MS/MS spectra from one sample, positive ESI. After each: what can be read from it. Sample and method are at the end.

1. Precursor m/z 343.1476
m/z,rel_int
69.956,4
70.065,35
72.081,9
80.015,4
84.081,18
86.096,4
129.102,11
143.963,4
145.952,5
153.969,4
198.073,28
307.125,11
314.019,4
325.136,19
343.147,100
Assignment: Precursor loses H2O to 325.136. Low-mass fragments fit 129.102 C6H13N2O+, 86.096 C5H12N+, 84.081 C5H10N+, 72.081 C4H10N+, 70.065 C4H8N+. Commonly read as 84.081 (lysine or pipecolate immonium), 70.065 (proline immonium), though other structures fit. Tentative formulas, best first: C13H24N2NaO7+ 0.09. tR 28 s.

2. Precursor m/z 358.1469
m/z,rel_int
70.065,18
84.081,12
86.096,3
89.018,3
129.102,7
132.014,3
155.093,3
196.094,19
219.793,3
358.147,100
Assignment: Precursor loses C6H10O5 to 196.094. Low-mass fragments fit 155.093 C6H11N4O+, 129.102 C6H13N2O+, 86.096 C5H12N+, 84.081 C5H10N+, 70.065 C4H8N+. Commonly read as 86.096 (leucine or isoleucine immonium), 84.081 (lysine or pipecolate immonium), 70.065 (proline immonium), though other structures fit. tR 30 s.

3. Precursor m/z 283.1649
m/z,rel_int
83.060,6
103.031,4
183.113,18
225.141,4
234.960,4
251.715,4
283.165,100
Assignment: Best ion formula, uncertain: C14H23N2O4+. This ion alone may not settle the call. tR 40 s.
Annotated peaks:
- 83.060 C4H7N2+
- 183.113 C9H15N2O2+
- 283.165 C14H23N2O4+ precursor

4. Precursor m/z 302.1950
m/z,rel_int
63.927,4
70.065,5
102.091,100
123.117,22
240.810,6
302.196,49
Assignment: Best ion formula, uncertain: C15H28NO5+. tR 43 s.
Candidates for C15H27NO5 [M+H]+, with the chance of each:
- CC1(C)CC(OC(=O)CCC(=O)O)CC(C)(C)N1CCO: 12%
- none of these: 88%
Annotated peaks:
- 70.065 C4H8N+
- 102.091 C5H12NO+
- 123.117 C9H15+
- 302.196 C15H28NO5+ precursor

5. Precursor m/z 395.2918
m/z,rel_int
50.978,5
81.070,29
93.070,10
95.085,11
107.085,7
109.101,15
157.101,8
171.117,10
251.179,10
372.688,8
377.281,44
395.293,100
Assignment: Composition C27H39O2+; not identified further. Class: Steroids and steroid derivatives. tR 203 s.
Candidates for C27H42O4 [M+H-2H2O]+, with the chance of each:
- Cryptogenin, CC(CO)CCC(=O)C(C)C1C(=O)CC2C3CC=C4CC(O)CCC4(C)C3CCC21C: 17%
- CC(CO)CCC(=O)C(C)C1CCC2C3CC=C4CC(O)CCC4(C)C3CC(=O)C12C: 3%
- none of these: 80%
Annotated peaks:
- 81.070 C6H9+
- 93.070 C7H9+
- 95.085 C7H11+
- 107.085 C8H11+
- 109.101 C8H13+
- 157.101 C12H13+
- 171.117 C13H15+
- 251.179 C19H23+
- 395.293 C27H39O2+ precursor

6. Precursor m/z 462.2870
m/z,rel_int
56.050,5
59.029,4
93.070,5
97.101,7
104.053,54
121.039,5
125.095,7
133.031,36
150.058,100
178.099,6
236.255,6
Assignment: Best ion formula, uncertain: C23H44NO6S+. tR 211 s.
Annotated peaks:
- 56.050 C3H6N+
- 93.070 C7H9+
- 97.101 C7H13+
- 104.053 C4H10NS+
- 125.095 C8H13O+
- 133.031 C5H9O2S+
- 150.058 C5H12NO2S+

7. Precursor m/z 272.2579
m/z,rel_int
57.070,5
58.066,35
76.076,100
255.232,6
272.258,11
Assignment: Tentatively N-(2-hydroxypropyl)tridecanamide, CCCCCCCCCCCCC(=O)NCC(C)O or a related isomer (C16H33NO2, [M+H]+). tR 379 s.
Candidates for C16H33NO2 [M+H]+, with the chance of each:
- N-(2-hydroxypropyl)tridecanamide, CCCCCCCCCCCCC(=O)NCC(C)O: 52%
- N-(3-hydroxypropyl)tridecanamide, CCCCCCCCCCCCC(=O)NCCCO: 6%
- none of these: 42%
Annotated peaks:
- 57.070 C4H9+
- 58.066 C3H8N+
- 76.076 C3H10NO+
- 255.232 C16H31O2+ (NH3 lost)
- 272.258 C16H34NO2+ precursor

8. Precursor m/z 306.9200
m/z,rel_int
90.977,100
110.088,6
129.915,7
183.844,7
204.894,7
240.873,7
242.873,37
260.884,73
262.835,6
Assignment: Reads as inorganic or metal-containing ion. tR 715 s.

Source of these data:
Species: Rattus norvegicus
MS platform: Q Exactive
Preparation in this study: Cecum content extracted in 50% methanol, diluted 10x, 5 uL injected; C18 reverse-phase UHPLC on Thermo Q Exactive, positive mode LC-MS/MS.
Material: cecum
Method: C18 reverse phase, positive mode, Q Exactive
Setting: site NY
Extract: 50% MeOH
Title: CMI - SEED - Cecum Metabolomics
Accession: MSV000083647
